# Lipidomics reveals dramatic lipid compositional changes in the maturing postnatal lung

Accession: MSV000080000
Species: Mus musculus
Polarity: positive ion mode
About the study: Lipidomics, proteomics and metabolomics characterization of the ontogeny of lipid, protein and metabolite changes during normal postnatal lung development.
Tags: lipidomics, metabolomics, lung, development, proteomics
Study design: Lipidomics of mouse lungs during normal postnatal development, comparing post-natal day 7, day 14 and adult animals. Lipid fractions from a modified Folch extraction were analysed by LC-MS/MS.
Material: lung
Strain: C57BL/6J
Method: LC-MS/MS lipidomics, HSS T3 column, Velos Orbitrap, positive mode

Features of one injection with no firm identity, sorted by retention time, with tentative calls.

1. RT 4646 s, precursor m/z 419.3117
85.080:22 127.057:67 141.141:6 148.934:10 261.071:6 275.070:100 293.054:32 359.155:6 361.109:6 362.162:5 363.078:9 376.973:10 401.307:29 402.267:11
Tentative composition C26H43O4+. Much of the strong signal is not assigned to this ion.

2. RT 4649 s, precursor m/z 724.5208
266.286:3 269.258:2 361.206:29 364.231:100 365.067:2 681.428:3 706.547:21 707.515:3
Tentative composition C41H75NO7P+. A better scan would help confirm this.

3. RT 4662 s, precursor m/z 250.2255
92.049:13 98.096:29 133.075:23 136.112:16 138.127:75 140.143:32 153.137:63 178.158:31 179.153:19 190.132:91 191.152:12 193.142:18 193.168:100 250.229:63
Mass differences fit C3H9N to 191.152. Fragments with one fitting formula: 153.137 C9H17N2+, 140.143 C9H18N+, 138.127 C9H16N+, 136.112 C9H14N+, 98.096 C6H12N+, 92.049 C6H6N+.

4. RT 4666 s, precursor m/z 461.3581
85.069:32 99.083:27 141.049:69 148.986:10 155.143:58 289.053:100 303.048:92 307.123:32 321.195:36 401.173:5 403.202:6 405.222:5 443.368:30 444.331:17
Composition C29H49O4+; not identified further. A better scan would help confirm this. Much of the strong signal is not assigned to this ion.

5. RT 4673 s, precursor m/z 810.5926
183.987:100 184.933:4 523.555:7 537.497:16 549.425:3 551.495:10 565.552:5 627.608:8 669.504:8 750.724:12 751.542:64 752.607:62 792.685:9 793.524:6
Tentative composition C46H85NO8P+.

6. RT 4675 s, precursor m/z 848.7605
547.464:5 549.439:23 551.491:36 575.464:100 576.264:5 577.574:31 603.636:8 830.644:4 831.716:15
Composition C53H102NO6+; not identified further. A better scan would help confirm this. Much of the strong signal is not assigned to this ion.

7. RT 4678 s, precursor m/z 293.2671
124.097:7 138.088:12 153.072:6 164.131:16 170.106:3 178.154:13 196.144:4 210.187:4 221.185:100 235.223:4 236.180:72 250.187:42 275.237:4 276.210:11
Composition C17H33N4+; not identified further. A better scan would help confirm this. Much of the strong signal is not assigned to this ion.

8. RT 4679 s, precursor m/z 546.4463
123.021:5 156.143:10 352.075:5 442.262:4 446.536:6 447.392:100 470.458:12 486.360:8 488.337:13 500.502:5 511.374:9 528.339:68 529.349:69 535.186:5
Tentative composition C34H60NO4+. A better scan would help confirm this. Much of the strong signal is not assigned to this ion.
